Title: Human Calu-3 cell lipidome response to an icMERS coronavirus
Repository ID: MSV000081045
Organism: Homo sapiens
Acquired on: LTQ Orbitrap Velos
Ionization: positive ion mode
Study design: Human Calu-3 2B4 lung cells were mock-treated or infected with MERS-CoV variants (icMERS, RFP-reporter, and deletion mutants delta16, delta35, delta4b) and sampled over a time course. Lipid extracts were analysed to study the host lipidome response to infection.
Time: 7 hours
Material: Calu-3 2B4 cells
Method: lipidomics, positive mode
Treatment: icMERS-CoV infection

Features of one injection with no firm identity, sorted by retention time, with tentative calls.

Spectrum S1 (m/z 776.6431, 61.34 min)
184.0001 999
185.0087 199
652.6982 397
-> A weak lead: PC O-36:1, C44H88NO7P, [M+H]+. The selected precursor is its M+2 isotope peak.

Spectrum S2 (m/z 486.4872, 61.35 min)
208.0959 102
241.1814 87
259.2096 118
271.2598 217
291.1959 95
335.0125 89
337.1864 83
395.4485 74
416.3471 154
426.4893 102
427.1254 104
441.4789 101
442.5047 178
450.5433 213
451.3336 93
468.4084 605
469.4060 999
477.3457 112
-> Tentative composition C30H64NO3+.

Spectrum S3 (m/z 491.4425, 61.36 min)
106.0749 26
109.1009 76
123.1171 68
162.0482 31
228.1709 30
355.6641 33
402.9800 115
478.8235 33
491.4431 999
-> Tentative composition C30H60NaO3+. This ion alone may not settle the call.

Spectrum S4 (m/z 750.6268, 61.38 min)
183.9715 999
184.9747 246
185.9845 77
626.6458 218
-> Tentative composition C42H87NO7P+. The selected precursor is its M+2 isotope peak.

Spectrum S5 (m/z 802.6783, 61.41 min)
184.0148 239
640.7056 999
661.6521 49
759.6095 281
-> Tentative composition C46H92NO9+. This scan alone may not settle the call.

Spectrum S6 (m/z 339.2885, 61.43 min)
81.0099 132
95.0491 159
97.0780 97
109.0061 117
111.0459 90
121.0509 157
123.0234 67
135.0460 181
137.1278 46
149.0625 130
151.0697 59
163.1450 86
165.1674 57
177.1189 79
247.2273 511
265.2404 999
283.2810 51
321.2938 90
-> Fragments with one fitting formula: 121.0509 C5H5N4+, 95.0491 C6H7O+.

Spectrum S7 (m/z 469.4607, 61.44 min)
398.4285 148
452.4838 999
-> Tentative composition C30H61O3+. This scan alone may not settle the call.

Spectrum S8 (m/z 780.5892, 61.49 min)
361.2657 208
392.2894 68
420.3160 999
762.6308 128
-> Tentative composition C45H83NO7P+.

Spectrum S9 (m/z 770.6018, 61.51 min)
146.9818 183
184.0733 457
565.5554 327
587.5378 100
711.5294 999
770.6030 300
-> Tentative composition C42H86NNaO7P+.
Peak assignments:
  m/z 770.6030 C42H86NNaO7P+ (precursor)
  m/z 711.5294 C39H77NaO7P+ (C3H9N lost)
  m/z 565.5554 C37H73O3+
  m/z 146.9818 C2H5NaO4P+

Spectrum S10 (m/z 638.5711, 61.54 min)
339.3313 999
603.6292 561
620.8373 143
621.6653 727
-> The ion is C39H76NO5+. This scan alone may not settle the call. Much of the strong signal is not assigned to this ion.

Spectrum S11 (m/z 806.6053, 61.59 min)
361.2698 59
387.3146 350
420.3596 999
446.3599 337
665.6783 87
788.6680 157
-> A weak lead: PE 42:4, C47H86NO8P, [M+H-H2O]+.
Peak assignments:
  m/z 420.3596 C23H51NO3P+
  m/z 387.3146 C25H41NO2+•

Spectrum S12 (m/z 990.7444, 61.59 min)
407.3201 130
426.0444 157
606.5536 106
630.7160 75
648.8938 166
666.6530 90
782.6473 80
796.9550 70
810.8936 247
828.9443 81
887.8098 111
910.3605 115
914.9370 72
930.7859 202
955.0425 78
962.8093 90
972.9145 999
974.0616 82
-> Tentative composition C54H104NO14+. This ion alone may not settle the call. Much of the strong signal is not assigned to this ion.

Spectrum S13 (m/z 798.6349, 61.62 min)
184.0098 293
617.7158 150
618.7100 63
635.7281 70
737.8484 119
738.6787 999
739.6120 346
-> Tentative composition C46H89NO7P+. This scan alone may not settle the call. Much of the strong signal is not assigned to this ion.

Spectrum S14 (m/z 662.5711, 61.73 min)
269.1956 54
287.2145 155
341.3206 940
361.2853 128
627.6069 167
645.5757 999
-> Tentative composition C41H76NO5+. This scan alone may not settle the call. Much of the strong signal is not assigned to this ion.

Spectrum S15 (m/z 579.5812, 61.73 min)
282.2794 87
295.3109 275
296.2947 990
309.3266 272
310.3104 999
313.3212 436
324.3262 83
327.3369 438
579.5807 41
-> [M+H]+ of C37H74N2O2; probably N-[2-(heptadecanoylamino)ethyl]octadecanamide, CCCCCCCCCCCCCCCCCC(=O)NCCNC(=O)CCCCCCCCCCCCCCCC or a near isomer. Class: Fatty Acyls.
Peak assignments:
  m/z 579.5807 C37H75N2O2+ (precursor)
  m/z 327.3369 C20H43N2O+
  m/z 324.3262 C21H42NO+
  m/z 313.3212 C19H41N2O+
  m/z 310.3104 C20H40NO+
  m/z 309.3266 C20H41N2+
  m/z 296.2947 C19H38NO+
  m/z 295.3109 C19H39N2+
  m/z 282.2794 C18H36NO+
Possible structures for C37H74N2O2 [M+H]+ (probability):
  N-[2-(heptadecanoylamino)ethyl]octadecanamide, CCCCCCCCCCCCCCCCCC(=O)NCCNC(=O)CCCCCCCCCCCCCCCC: 74%
  none of these: 26%

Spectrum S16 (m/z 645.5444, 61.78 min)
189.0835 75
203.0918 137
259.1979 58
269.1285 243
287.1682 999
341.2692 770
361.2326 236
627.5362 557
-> The ion is C41H73O5+. This scan alone may not settle the call.

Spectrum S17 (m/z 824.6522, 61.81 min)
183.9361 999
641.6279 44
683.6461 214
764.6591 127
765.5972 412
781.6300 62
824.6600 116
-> Tentative composition C48H91NO7P+. This scan alone may not settle the call. Much of the strong signal is not assigned to this ion.

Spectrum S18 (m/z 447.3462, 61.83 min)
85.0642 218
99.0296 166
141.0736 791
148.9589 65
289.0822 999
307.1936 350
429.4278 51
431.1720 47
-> C28H47O4+; most likely C28H46O4 as [M+H]+. No structure assigned. Much of the strong signal is not assigned to this ion.

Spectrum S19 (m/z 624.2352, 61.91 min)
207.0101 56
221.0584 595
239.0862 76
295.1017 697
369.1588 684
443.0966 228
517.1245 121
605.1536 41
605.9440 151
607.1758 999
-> Likely siloxane background ion. This scan alone may not settle the call.

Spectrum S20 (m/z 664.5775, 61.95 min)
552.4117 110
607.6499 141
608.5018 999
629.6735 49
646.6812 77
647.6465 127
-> Likely inorganic or metal-containing ion.

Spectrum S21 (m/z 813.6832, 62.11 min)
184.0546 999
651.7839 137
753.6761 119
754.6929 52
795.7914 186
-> Tentative composition C47H94N2O6P+. This scan alone may not settle the call. Much of the strong signal is not assigned to this ion.

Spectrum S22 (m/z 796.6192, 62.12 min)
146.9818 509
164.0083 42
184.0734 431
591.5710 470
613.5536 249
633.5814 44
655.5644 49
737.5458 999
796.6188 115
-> Tentative composition C44H88NNaO7P+.
Peak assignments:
  m/z 796.6188 C44H88NNaO7P+ (precursor)
  m/z 737.5458 C41H79NaO7P+ (C3H9N lost)
  m/z 164.0083 C2H8NNaO4P+
  m/z 146.9818 C2H5NaO4P+

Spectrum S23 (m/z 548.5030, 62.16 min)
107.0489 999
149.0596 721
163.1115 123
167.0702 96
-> [M+NH4]+ of C35H62O3; probably Irganox 1076, CCCCCCCCCCCCCCCCCCOC(=O)CCc1cc(C(C)(C)C)c(O)c(C(C)(C)C)c1 or a near isomer.
Peak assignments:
  m/z 167.0702 C9H11O3+
  m/z 163.1115 C11H15O+
  m/z 149.0596 C9H9O2+
  m/z 107.0489 C7H7O+
Possible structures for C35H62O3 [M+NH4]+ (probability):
  Irganox 1076, CCCCCCCCCCCCCCCCCCOC(=O)CCc1cc(C(C)(C)C)c(O)c(C(C)(C)C)c1: 81%
  none of these: 19%

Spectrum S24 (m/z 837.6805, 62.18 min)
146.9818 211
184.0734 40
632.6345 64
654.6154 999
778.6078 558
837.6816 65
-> Likely the lipid SM 42:1;O2 (C47H95N2O6P, [M+Na]+).
Peak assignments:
  m/z 837.6816 C47H95N2NaO6P+ (precursor)
  m/z 778.6078 C44H86NNaO6P+ (C3H9N lost)
  m/z 146.9818 C2H5NaO4P+

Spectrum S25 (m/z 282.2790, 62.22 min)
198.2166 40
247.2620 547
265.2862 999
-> Tentative composition C18H36NO+. Much of the strong signal is not assigned to this ion.
